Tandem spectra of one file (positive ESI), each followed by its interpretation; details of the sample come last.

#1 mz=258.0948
81.034:102[C5H5O+] 84.081:120[C5H10N+] 86.096:201[C5H12N+] 96.044:116[C5H6NO+] 97.028:363[C5H5O2+] 104.107:999[C5H14NO+] 112.039:206[C5H6NO2+] 125.000:104 140.068:96[C5H11NNaO2+] 143.058:250 164.107:288 210.112:370 212.128:432 258.095:944[C9H17NNaO6+ (precursor)]
Identity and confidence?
Tentatively Methyl 2-acetamido-2-deoxy-glucopyranoside, COC1OC(CO)C(O)C(O)C1NC(C)=O or a related isomer (C9H17NO6, [M+Na]+). Likely class: Organooxygen compounds. This ion alone may not settle the call. Retention time: 21 s.

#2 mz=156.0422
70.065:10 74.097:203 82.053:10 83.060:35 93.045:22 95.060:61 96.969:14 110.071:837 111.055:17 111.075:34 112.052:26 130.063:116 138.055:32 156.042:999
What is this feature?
Reads as inorganic or metal-containing ion. A better scan would help confirm this. Retention time: 16 s.

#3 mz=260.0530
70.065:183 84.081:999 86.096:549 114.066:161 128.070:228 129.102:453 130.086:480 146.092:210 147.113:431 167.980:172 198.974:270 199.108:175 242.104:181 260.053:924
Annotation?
Tentative composition C11H11NNaO5+. This ion alone may not settle the call. Retention time: 17 s.

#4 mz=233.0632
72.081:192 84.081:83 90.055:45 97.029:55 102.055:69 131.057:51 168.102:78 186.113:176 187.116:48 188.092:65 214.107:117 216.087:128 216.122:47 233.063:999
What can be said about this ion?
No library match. No formula scored well. Fragments with one fitting formula: 102.055 C4H8NO2+, 97.029 C5H5O2+, 90.055 C3H8NO2+. Retention time: 18 s.

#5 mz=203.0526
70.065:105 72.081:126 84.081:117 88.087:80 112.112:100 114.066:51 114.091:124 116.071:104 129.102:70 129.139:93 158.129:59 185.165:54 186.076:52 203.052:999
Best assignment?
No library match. No formula scored well. Retention time: 16 s.

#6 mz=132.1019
61.011:37 69.070:36 72.045:10 72.937:30 85.029:12 86.096:999[C5H12N+ loss of CH2O2] 87.026:76 87.055:21 87.100:39 90.055:718[C3H8NO2+ loss of C3H6] 91.058:17 113.964:15 114.066:18 132.102:31[C6H14NO2+ (precursor)]
What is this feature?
Tentatively Leucine, CC(C)CC(N)C(=O)O or a related isomer (C6H13NO2, [M+H]+). Retention time: 22 s.
Ranked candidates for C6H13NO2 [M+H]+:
- 0.55 Leucine, CC(C)CC(N)C(=O)O
- 0.06 Isoleucine, CCC(C)C(N)C(=O)O
- 0.39 other

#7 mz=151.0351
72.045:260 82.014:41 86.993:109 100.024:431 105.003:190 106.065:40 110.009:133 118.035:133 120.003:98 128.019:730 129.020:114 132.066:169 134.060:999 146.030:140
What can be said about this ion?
Probably not a sample metabolite as such: magnesium adduct ion, MgC5H7N2O2+. Retention time: 14 s.

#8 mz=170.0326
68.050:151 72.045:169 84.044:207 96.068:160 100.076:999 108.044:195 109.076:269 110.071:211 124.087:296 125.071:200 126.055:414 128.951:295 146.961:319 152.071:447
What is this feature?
Reads as inorganic or metal-containing ion. A better scan would help confirm this. Retention time: 19 s.

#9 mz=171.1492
72.045:320[C3H6NO+ loss of C6H13N] 72.081:827[C4H10N+ loss of C5H9NO] 84.045:234[C4H6NO+ loss of C5H13N] 86.096:300[C5H12N+ loss of C4H7NO] 89.071:513[C3H9N2O+ loss of C6H10] 89.940:215 100.076:312[C5H10NO+ loss of C4H9N] 107.951:152 125.961:130 126.055:246 130.050:184 130.966:444 148.977:999 171.149:789[C9H19N2O+ (precursor)]
Best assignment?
Likely formula C9H18N2O ([M+H]+, ion C9H19N2O+). Retention time: 27 s.

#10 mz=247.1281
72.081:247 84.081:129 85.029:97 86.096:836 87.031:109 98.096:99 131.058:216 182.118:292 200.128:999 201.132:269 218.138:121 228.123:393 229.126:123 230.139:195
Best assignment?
Composition C10H19N2O5+; not identified further. Retention time: 22 s.

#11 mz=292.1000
84.044:432[C4H6NO+] 84.081:574[C5H10N+] 97.028:692[C5H5O2+] 114.055:254[C5H8NO2+] 128.071:273[C6H10NO2+] 130.050:500[C5H8NO3+] 130.086:341[C6H12NO2+] 148.061:537[C5H10NO4+] 160.060:285[C6H10NO4+] 208.061:330[C10H10NO4+ loss of CH8O4] 225.124:244 226.071:999[C10H12NO5+ loss of CH6O3] 274.093:547[C11H16NO7+ loss of H2O] 292.102:598[C11H18NO8+ (precursor)]
Best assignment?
Tentative composition C11H18NO8+. Retention time: 20 s.

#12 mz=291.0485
70.065:27 81.034:28 84.045:26 84.081:132[C5H10N+] 97.029:30 128.071:55[C6H10NO2+] 130.086:52 159.028:144 174.039:116[C4H6N4O4+•] 175.002:999 176.005:27 225.123:48 226.071:42 291.047:160[C10H12KN4O4+ (precursor)]
What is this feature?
Tentatively Deoxyinosine, O=c1[nH]cnc2c1ncn2C1CC(O)C(CO)O1 (C10H12N4O4, [M+K]+). Retention time: 23 s.
Ranked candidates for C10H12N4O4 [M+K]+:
- 0.60 Deoxyinosine, O=c1[nH]cnc2c1ncn2C1CC(O)C(CO)O1
- 0.40 other

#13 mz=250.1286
70.066:125[C4H8N+] 72.081:456[C4H10N+] 84.081:253[C5H10N+] 101.060:93[C5H9O2+] 122.071:240 134.027:226 168.102:104[C9H14NO2+ loss of CH6O4] 179.081:89 186.113:256[C9H16NO3+ loss of CH2O2 + H2O] 196.097:110[C10H14NO3+ loss of 3 H2O] 214.107:304[C10H16NO4+ loss of 2 H2O] 232.119:999[C10H18NO5+ loss of H2O] 232.155:362 250.128:240[C10H20NO6+ (precursor)]
Best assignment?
Likely formula C10H19NO6 ([M+H]+, ion C10H20NO6+). Retention time: 25 s.
Ranked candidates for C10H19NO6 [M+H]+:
- 0.07 CC(C)C(NCC(=O)C(O)C(O)CO)C(=O)O
- 0.07 CC(C)C(NCC1(O)OCC(O)C1O)C(=O)O (in silico)
- 0.86 other

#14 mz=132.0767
58.995:12 61.011:114 72.045:20 72.937:20 85.011:15 85.029:29 85.084:17 86.060:14 87.026:219 87.055:36 90.055:999[C3H8NO2+ loss of CH2N2] 91.058:23 114.066:23 132.077:536[C4H10N3O2+ (precursor)]
Identity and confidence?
Likely Creatine, CN(CC(=O)O)C(=N)N (C4H9N3O2, [M+H]+). Retention time: 19 s.
Ranked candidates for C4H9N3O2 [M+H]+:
- 0.81 Creatine, CN(CC(=O)O)C(=N)N
- 0.19 other

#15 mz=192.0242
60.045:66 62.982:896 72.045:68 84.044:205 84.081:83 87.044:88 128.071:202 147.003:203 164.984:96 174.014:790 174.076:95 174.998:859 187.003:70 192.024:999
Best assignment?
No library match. No formula scored well. Losses from the precursor: NH3 to 174.998, H2O to 174.014, CH3NO to 147.003, C5H7NO3 to 62.982. Retention time: 19 s.

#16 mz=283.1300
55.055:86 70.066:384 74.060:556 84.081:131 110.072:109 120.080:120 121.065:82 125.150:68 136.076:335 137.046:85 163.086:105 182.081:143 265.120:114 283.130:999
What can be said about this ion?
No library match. Candidate ion formulas, none certain: C14H15N6O+ 0.57. Top candidate: [M+H]+ of C14H14N6O. If C14H15N6O+: fragments: 265.120 C14H13N6+, 163.086 C9H11N2O+, 137.046 C5H5N4O+, 136.076 C8H10NO+, 121.065 C8H9O+, 120.080 C8H10N+, 110.072 C5H8N3+, 84.081 C5H10N+, 74.060 C3H8NO+, 70.066 C4H8N+, 55.055 C4H7+. Losses from the precursor: H2O to 265.120. Retention time: 29 s.

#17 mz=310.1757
70.065:900[C4H8N+] 84.081:190[C5H10N+] 98.060:240[C5H8NO+] 116.071:274[C5H10NO2+] 126.055:283[C6H8NO2+] 128.071:112[C6H10NO2+] 130.086:60[C6H12NO2+] 136.076:113[C8H10NO+] 167.118:75[C9H15N2O+] 195.112:165[C10H15N2O2+] 213.123:999[C10H17N2O3+ loss of C5H7NO] 214.127:56 225.124:122[C11H17N2O3+ loss of C4H7NO] 310.175:427[C15H24N3O4+ (precursor)]
Best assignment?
[M+H]+ of C15H23N3O4; probably Pro-Pro-Pro, O=C(O)C1CCCN1C(=O)C1CCCN1C(=O)C1CCCN1 or a near isomer. Retention time: 24 s.
Ranked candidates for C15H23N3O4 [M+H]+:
- 0.77 Pro-Pro-Pro, O=C(O)C1CCCN1C(=O)C1CCCN1C(=O)C1CCCN1
- 0.23 other

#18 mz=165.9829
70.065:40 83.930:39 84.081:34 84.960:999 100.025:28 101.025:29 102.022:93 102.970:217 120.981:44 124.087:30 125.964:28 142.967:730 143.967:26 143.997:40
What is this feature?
Reads as inorganic or metal-containing ion. Retention time: 14 s.

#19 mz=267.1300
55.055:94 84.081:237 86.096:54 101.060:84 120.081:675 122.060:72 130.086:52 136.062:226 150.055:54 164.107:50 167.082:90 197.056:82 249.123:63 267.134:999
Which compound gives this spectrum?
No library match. No formula scored well. Fragments with one fitting formula: 136.062 C5H6N5+, 130.086 C6H12NO2+, 101.060 C5H9O2+, 86.096 C5H12N+, 84.081 C5H10N+, 55.055 C4H7+. Retention time: 27 s.

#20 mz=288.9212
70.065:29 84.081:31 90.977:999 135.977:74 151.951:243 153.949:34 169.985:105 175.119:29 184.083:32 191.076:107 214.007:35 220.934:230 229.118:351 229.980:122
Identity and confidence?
Reads as inorganic or metal-containing ion. Retention time: 15 s.

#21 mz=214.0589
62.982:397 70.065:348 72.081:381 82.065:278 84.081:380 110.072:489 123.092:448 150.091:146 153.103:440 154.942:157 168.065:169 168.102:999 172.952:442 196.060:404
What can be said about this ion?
Tentative composition C6H13KN3O3+. A better scan would help confirm this. Retention time: 18 s.

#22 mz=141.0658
56.943:61 67.935:57 72.937:130 74.097:173 80.049:67[C5H6N+ loss of CH3NO2] 81.045:252[C4H5N2+ loss of C2H4O2] 86.060:137[C4H8NO+ loss of C2HNO] 90.947:55 95.060:193[C5H7N2+ loss of CH2O2] 98.060:72[C5H8NO+ loss of HNCO] 98.984:138 113.964:123 123.055:999[C6H7N2O+ loss of H2O] 141.065:559[C6H9N2O2+ (precursor)]
What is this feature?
Likely formula C6H8N2O2 ([M+H]+, ion C6H9N2O2+). Retention time: 27 s.
Ranked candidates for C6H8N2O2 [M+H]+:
- 0.33 imidazole propionate, O=C(O)CCc1c[nH]cn1
- 0.67 other

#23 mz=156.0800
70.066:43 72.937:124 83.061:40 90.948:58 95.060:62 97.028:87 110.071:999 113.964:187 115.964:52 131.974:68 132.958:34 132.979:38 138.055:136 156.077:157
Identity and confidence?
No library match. No formula scored well. Fragments with one fitting formula: 97.028 C5H5O2+. Retention time: 26 s.

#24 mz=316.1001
70.065:64[C4H8N+] 84.081:58[C5H10N+] 113.021:52[C3H6NaO3+] 143.032:127[C4H8NaO4+] 154.084:50[C6H13NNaO2+] 159.028:60[C6H7O5+] 196.094:144[C8H15NNaO3+] 201.060:49[C5H13O8+] 202.068:41[C6H13NNaO5+] 208.058:86[C8H11NNaO4+] 226.069:297[C8H13NNaO5+ loss of C3H6O3] 244.079:226[C8H15NNaO6+ loss of C3H4O2] 298.090:48[C11H17NNaO7+ loss of H2O] 316.100:999[C11H19NNaO8+ (precursor)]
Which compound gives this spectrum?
Tentatively N-Acetylmuramic Acid, CC(=O)NC1C(O)OC(CO)C(O)C1OC(C)C(=O)O (C11H19NO8, [M+Na]+). Retention time: 22 s.
Ranked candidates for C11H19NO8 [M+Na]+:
- 0.74 N-Acetylmuramic Acid, CC(=O)NC1C(O)OC(CO)C(O)C1OC(C)C(=O)O
- 0.26 other

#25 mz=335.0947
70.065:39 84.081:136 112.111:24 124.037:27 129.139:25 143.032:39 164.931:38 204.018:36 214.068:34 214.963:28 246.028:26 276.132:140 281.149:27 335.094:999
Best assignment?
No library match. No formula scored well. Fragments with one fitting formula: 129.139 C7H17N2+, 84.081 C5H10N+, 70.065 C4H8N+. Retention time: 19 s.

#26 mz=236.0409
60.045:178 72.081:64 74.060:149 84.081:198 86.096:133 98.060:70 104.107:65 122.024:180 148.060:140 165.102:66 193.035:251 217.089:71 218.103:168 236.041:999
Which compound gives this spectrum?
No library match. Candidate ion formulas, none certain: C8H14NO3S2+ 0.57. Top candidate: [M+H]+ of C8H13NO3S2. If C8H14NO3S2+: fragments: 193.035 C7H13O2S2+, 122.024 C6H4NO2+, 104.107 C5H14NO+, 98.060 C5H8NO+, 86.096 C5H12N+, 84.081 C5H10N+, 74.060 C3H8NO+, 72.081 C4H10N+, 60.045 C2H6NO+. Losses from the precursor: HNCO to 193.035. Retention time: 17 s.

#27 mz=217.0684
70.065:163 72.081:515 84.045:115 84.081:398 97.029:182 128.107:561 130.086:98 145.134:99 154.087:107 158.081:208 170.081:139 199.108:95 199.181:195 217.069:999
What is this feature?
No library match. No formula scored well. Fragments with one fitting formula: 84.045 C4H6NO+, 70.065 C4H8N+. Retention time: 19 s.

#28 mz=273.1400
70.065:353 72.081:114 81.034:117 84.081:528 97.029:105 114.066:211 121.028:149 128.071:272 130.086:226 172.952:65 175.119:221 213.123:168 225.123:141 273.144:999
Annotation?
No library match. No formula scored well. Fragments with one fitting formula: 130.086 C6H12NO2+, 128.071 C6H10NO2+, 84.081 C5H10N+, 72.081 C4H10N+, 70.065 C4H8N+. Retention time: 20 s.

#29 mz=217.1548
72.081:970[C4H10N+] 84.081:999[C5H10N+] 86.097:103[C5H12N+] 98.096:105[C6H12N+] 101.060:92[C5H9O2+] 116.071:94[C5H10NO2+] 118.086:102[C5H12NO2+ loss of C5H9NO] 128.107:125[C7H14NO+ loss of C3H7NO2] 129.102:500[C6H13N2O+ loss of C4H8O2] 130.086:355[C6H12NO2+ loss of C4H9NO] 147.113:182[C6H15N2O2+ loss of C4H6O] 154.123:382[C9H16NO+ loss of CH5NO2] 200.128:764[C10H18NO3+ loss of NH3] 217.154:309[C10H21N2O3+ (precursor)]
Identity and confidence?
Tentatively Lys-C4:0, CCCC(=O)NC(CCCCN)C(=O)O (C10H20N2O3, [M+H]+). Likely class: Carboxylic acids and derivatives. Retention time: 25 s.
Ranked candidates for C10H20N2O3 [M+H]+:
- 0.55 Lys-C4:0, CCCC(=O)NC(CCCCN)C(=O)O
- 0.04 C4:0 N-Acyl Lysine, CCCC(=O)NCCCCC(N)C(=O)O
- 0.41 other

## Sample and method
Species: Rattus
Mass spectrometer: Q Exactive
Study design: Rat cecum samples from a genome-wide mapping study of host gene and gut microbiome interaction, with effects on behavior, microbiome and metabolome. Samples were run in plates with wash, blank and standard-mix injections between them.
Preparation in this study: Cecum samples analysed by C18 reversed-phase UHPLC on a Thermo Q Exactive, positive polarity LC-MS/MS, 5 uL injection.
Material: cecum
Method: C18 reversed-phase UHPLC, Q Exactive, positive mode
Data set: SEED - Rat Cecum
